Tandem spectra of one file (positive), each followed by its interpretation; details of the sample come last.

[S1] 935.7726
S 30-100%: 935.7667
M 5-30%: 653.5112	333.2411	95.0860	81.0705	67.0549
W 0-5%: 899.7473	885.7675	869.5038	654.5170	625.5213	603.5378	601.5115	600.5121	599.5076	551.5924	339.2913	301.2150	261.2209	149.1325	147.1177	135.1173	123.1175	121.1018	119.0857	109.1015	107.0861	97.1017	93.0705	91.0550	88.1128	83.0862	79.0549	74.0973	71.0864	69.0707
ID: Tentative composition C58H104NaO7+. Elutes at 12.5 min.
Peak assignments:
  m/z 67.0549 C5H7+
  m/z 69.0707 C5H9+
  m/z 71.0864 C5H11+
  m/z 79.0549 C6H7+
  m/z 81.0705 C6H9+
  m/z 83.0862 C6H11+
  m/z 91.0550 C7H7+
  m/z 93.0705 C7H9+
  m/z 95.0860 C7H11+
  m/z 97.1017 C7H13+
  m/z 107.0861 C8H11+
  m/z 109.1015 C8H13+
  m/z 119.0857 C9H11+
  m/z 121.1018 C9H13+
  m/z 123.1175 C9H15+
  m/z 135.1173 C10H15+
  m/z 147.1177 C11H15+
  m/z 149.1325 C11H17+
  m/z 301.2150 C18H30NaO2+
  m/z 333.2411 C19H34NaO3+
  m/z 339.2913 C21H39O3+
  m/z 653.5112 C40H70NaO5+
  m/z 935.7667 precursor

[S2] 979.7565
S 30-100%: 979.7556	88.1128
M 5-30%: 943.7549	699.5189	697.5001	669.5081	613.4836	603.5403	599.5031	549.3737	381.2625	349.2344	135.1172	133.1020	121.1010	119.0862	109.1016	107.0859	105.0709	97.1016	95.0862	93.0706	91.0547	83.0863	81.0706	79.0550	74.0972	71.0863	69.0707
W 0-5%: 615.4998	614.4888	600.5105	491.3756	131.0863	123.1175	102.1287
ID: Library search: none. Formula: undetermined. Small ions: 135.1172 C10H15+, 133.1020 C10H13+, 131.0863 C10H11+, 123.1175 C9H15+, 121.1010 C9H13+, 119.0862 C9H11+, 109.1016 C8H13+, 107.0859 C8H11+, 105.0709 C8H9+, 102.1287 C6H16N+, 97.1016 C7H13+, 95.0862 C7H11+, 93.0706 C7H9+, 91.0547 C7H7+, 88.1128 C5H14N+, 83.0863 C6H11+, 81.0706 C6H9+, 79.0550 C6H7+, 74.0972 C4H12N+, 71.0863 C5H11+, 69.0707 C5H9+. Often a marker: 91.0547 (benzyl or tropylium); isomers are possible. Elutes at 11.3 min.

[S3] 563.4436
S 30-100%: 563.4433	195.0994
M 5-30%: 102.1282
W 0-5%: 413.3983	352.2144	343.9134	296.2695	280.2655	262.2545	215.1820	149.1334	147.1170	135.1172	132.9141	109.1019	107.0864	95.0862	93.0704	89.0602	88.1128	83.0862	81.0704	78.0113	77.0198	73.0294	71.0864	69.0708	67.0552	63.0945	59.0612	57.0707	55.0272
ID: Tentative composition C36H60NaO3+. Elutes at 10.6 min.
Peak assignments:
  m/z 57.0707 C4H9+
  m/z 71.0864 C5H11+
  m/z 81.0704 C6H9+
  m/z 95.0862 C7H11+
  m/z 195.0994 C9H16NaO3+
  m/z 563.4433 precursor
Chance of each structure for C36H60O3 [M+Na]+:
  CC(C)CCCC(C)C1CCC2C3CC=C4CC(OC(=O)CCCCCCCC=O)CCC4(C)C3CCC12C 34%
  CC(=O)CCCCCCC(=O)OC1CCC2(C)C(=CCC3C2CCC2(C)C(C(C)CCCC(C)C)CCC32)C1 7%
  none of these 59%

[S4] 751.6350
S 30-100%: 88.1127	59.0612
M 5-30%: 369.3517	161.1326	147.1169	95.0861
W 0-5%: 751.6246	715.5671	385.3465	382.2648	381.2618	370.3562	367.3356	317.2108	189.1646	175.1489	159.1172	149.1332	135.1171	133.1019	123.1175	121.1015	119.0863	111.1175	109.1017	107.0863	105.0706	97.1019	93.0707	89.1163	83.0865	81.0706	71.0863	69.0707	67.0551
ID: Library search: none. Formula: undetermined. Small ions: 161.1326 C12H17+, 147.1169 C11H15+, 95.0861 C7H11+, 88.1127 C5H14N+, 59.0612 C2H7N2+. Elutes at 11.7 min.

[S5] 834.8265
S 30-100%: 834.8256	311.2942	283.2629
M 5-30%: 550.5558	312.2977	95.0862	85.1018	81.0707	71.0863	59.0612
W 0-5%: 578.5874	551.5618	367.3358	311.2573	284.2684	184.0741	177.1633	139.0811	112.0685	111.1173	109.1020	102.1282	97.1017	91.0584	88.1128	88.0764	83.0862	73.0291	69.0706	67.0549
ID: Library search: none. Formula: undetermined. Small ions: 95.0862 C7H11+, 85.1018 C6H13+, 81.0707 C6H9+, 71.0863 C5H11+, 59.0612 C2H7N2+. Elutes at 14.0 min.

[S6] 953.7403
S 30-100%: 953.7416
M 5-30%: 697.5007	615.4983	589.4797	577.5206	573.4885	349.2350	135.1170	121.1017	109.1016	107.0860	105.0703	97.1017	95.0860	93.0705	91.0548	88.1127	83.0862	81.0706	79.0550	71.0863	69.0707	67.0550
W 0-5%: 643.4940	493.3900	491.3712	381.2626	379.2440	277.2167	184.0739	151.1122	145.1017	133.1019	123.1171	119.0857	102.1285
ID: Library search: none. Formula: undetermined. Small ions: 145.1017 C11H13+, 135.1170 C10H15+, 133.1019 C10H13+, 123.1171 C9H15+, 121.1017 C9H13+, 119.0857 C9H11+, 109.1016 C8H13+, 107.0860 C8H11+, 105.0703 C8H9+, 102.1285 C6H16N+, 97.1017 C7H13+, 95.0860 C7H11+, 93.0705 C7H9+, 91.0548 C7H7+, 88.1127 C5H14N+, 83.0862 C6H11+, 81.0706 C6H9+, 79.0550 C6H7+, 71.0863 C5H11+, 69.0707 C5H9+, 67.0550 C5H7+. Often a marker: 91.0548 (benzyl or tropylium); isomers are possible. Elutes at 11.3 min.

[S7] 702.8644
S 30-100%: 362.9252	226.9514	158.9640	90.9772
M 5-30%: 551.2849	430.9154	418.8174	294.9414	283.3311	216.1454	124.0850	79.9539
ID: Reads as salt cluster ion (C10H10O20Na11+). Elutes at 16.9 min.

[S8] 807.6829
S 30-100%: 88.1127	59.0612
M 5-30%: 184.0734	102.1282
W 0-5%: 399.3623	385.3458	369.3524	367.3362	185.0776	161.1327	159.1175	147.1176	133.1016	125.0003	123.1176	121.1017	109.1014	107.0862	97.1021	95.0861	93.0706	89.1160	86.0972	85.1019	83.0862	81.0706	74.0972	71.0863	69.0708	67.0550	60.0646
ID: Tentative composition C48H91N2O7+. This ion alone may not settle the call. Elutes at 11.3 min.
Peak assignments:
  m/z 59.0612 C2H7N2+
  m/z 88.1127 C5H14N+
  m/z 102.1282 C6H16N+
  m/z 367.3362 C27H43+

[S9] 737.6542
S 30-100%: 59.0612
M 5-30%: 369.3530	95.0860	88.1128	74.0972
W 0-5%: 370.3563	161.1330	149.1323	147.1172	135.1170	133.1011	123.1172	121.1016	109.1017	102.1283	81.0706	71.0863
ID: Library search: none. Ranked ion formulas (unconfirmed): C48H85N2O3+ 0.19. Small ions: 95.0860 C7H11+, 88.1128 C5H14N+, 74.0972 C4H12N+, 59.0612 C2H7N2+. Elutes at 13.8 min.

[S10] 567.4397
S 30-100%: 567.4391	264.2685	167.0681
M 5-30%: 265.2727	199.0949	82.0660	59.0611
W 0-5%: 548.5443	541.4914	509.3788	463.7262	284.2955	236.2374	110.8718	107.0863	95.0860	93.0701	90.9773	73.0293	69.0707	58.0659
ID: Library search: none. Formula: undetermined. Small ions: 107.0863 C8H11+, 95.0860 C7H11+, 93.0701 C7H9+, 82.0660 C5H8N+, 73.0293 C3H5O2+, 69.0707 C5H9+, 59.0611 C2H7N2+. Elutes at 10.1 min.

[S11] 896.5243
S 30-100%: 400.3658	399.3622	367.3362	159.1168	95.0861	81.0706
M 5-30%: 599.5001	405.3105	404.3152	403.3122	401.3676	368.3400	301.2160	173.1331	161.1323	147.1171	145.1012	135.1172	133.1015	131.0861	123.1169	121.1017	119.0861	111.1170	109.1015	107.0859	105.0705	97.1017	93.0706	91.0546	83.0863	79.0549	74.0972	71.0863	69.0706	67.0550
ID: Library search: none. Formula: undetermined. Small ions: 173.1331 C13H17+, 159.1168 C12H15+, 147.1171 C11H15+, 145.1012 C11H13+, 135.1172 C10H15+, 133.1015 C10H13+, 131.0861 C10H11+, 123.1169 C9H15+, 121.1017 C9H13+, 119.0861 C9H11+, 111.1170 C8H15+, 109.1015 C8H13+, 107.0859 C8H11+, 105.0705 C8H9+, 97.1017 C7H13+, 95.0861 C7H11+, 93.0706 C7H9+, 91.0546 C7H7+, 83.0863 C6H11+, 81.0706 C6H9+, 79.0549 C6H7+, 74.0972 C4H12N+, 71.0863 C5H11+, 69.0706 C5H9+, 67.0550 C5H7+. Elutes at 12.1 min.

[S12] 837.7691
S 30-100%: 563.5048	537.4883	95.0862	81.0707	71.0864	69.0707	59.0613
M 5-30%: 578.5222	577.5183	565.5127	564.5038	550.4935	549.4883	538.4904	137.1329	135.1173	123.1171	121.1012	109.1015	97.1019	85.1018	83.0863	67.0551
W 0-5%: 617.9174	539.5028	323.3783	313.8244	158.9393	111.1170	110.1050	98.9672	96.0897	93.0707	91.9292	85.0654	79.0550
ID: The ion is C52H102NO6+. Likely class: Glycerolipids. The selected precursor is its M+1 isotope peak. Elutes at 13.0 min.

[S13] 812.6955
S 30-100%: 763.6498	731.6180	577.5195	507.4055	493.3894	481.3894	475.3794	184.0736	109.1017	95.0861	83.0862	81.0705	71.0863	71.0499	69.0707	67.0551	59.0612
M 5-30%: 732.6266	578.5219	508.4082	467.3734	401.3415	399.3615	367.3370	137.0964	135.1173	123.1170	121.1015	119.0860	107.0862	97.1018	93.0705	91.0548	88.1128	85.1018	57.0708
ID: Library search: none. Formula: undetermined. Small ions: 135.1173 C10H15+, 123.1170 C9H15+, 121.1015 C9H13+, 119.0860 C9H11+, 109.1017 C8H13+, 107.0862 C8H11+, 97.1018 C7H13+, 95.0861 C7H11+, 93.0705 C7H9+, 91.0548 C7H7+, 88.1128 C5H14N+, 85.1018 C6H13+, 83.0862 C6H11+, 81.0705 C6H9+, 71.0863 C5H11+, 71.0499 C4H7O+, 69.0707 C5H9+, 67.0551 C5H7+, 59.0612 C2H7N2+, 57.0708 C4H9+. Often a marker: 91.0548 (benzyl or tropylium); isomers are possible. Elutes at 11.5 min.

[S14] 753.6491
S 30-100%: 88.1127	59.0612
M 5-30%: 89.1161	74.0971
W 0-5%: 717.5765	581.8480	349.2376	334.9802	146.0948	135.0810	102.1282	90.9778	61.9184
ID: Tentative composition C48H85N2O4+. This ion alone may not settle the call. Elutes at 15.7 min.
Peak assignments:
  m/z 59.0612 C2H7N2+
  m/z 74.0971 C4H12N+
  m/z 88.1127 C5H14N+
  m/z 102.1282 C6H16N+

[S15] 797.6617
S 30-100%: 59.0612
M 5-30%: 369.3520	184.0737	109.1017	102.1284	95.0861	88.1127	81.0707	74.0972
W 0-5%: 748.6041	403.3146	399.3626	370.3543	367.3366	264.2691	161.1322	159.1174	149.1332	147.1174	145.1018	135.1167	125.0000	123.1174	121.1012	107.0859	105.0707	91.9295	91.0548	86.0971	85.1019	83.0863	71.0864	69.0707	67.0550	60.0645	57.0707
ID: Tentative composition C46H89N2O8+. This ion alone may not settle the call. Elutes at 11.2 min.
Peak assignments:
  m/z 59.0612 C2H7N2+
  m/z 74.0972 C4H12N+
  m/z 81.0707 C6H9+
  m/z 86.0971 C5H12N+
  m/z 88.1127 C5H14N+
  m/z 95.0861 C7H11+
  m/z 102.1284 C6H16N+
  m/z 109.1017 C8H13+
  m/z 367.3366 C27H43+
  m/z 369.3520 C27H45+

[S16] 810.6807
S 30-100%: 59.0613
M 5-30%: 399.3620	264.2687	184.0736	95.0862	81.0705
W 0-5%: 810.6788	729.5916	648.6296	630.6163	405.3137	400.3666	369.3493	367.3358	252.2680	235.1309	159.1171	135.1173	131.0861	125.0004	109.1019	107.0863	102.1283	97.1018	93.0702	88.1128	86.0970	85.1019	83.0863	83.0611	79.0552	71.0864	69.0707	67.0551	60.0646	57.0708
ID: Tentative composition C48H92NO8+. Much of the strong signal is not assigned to this ion. Elutes at 11.4 min.

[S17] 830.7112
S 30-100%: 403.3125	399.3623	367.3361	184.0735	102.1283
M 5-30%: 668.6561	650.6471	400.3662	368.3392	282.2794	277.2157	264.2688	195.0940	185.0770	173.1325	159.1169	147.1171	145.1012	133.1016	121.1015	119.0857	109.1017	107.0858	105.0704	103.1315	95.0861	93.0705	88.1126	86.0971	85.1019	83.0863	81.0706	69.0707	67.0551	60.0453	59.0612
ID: Tentative composition C47H97N3O6P+. This ion alone may not settle the call. Elutes at 11.3 min.
Peak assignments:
  m/z 59.0612 C2H7N2+
  m/z 60.0453 C2H6NO+
  m/z 67.0551 C5H7+
  m/z 69.0707 C5H9+
  m/z 81.0706 C6H9+
  m/z 83.0863 C6H11+
  m/z 85.1019 C6H13+
  m/z 86.0971 C5H12N+
  m/z 88.1126 C5H14N+
  m/z 93.0705 C7H9+
  m/z 95.0861 C7H11+
  m/z 102.1283 C6H16N+
  m/z 105.0704 C8H9+
  m/z 107.0858 C8H11+
  m/z 109.1017 C8H13+
  m/z 119.0857 C9H11+
  m/z 121.1015 C9H13+
  m/z 133.1016 C10H13+
  m/z 145.1012 C11H13+
  m/z 147.1171 C11H15+
  m/z 159.1169 C12H15+
  m/z 173.1325 C13H17+
  m/z 264.2688 C18H34N+
  m/z 282.2794 C18H36NO+
  m/z 367.3361 C27H43+

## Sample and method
Source: Homo sapiens
This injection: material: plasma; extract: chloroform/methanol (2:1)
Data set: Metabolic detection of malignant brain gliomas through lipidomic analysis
